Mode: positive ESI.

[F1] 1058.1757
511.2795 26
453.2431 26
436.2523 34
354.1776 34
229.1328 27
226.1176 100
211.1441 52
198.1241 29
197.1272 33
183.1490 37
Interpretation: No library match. No confident formula. tR 5.4 min.

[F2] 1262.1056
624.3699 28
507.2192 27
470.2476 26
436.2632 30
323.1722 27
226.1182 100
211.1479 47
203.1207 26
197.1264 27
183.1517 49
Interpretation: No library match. No confident formula. tR 5.3 min.

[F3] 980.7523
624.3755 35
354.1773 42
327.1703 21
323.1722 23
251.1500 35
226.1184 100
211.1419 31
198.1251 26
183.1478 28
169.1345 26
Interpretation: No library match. No confident formula. Small ions: 169.1345 C9H17N2O+. tR 5.0 min.

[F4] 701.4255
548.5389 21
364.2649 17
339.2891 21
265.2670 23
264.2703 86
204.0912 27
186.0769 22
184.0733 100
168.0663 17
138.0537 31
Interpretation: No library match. No confident formula. Small ions: 168.0663 C8H10NO3+. tR 8.4 min.

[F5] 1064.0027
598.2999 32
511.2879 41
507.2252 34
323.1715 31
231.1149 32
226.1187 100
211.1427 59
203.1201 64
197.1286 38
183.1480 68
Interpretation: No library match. No confident formula. tR 5.1 min.

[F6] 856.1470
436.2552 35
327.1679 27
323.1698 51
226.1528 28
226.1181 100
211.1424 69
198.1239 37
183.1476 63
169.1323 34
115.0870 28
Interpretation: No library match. No confident formula. Small ions: 115.0870 C5H11N2O+. tR 5.0 min.

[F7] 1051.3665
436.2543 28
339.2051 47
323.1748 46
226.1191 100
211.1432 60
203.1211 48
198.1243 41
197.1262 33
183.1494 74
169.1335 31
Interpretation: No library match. No confident formula. Small ions: 169.1335 C9H17N2O+. tR 5.5 min.

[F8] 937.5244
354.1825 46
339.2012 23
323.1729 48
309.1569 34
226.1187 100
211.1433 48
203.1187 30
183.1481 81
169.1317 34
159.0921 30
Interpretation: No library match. No confident formula. Small ions: 159.0921 C10H11N2+. tR 5.2 min.

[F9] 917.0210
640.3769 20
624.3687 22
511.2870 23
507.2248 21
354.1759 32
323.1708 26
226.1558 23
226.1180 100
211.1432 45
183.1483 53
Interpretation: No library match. No confident formula. tR 5.1 min.

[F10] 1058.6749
598.3040 26
511.2879 31
453.2459 23
245.1298 24
226.1526 24 C9H21N3NaO2+
226.1183 100
211.1410 30 C6H19N4O4+
203.1241 38
197.1285 23 C10H17N2O2+
183.1470 25 C8H20N2NaO+
Interpretation: C53H93N7NaO13+; most likely C53H93N7O13 as [M+Na]+. No structure assigned. This scan alone may not settle the call. tR 5.4 min.

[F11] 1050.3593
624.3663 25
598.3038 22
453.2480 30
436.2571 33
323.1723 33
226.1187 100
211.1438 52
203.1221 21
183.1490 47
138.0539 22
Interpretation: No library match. No confident formula. tR 5.1 min.

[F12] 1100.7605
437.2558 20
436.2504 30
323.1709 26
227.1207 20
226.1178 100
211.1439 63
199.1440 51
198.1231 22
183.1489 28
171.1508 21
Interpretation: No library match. No confident formula. tR 5.1 min.

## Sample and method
Sample origin: Homo sapiens
Mass spectrometer: maXis
Study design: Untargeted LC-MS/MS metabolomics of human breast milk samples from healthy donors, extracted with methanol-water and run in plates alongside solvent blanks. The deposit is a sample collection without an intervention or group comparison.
Run details: extract: methanol-water (4:1); clinical group: healthy; material: breast milk; method: positive ESI, C18 RP-UPLC, maXis Impact, 5 uL injection
Keywords: breast milk, GNPS, SEED CMI
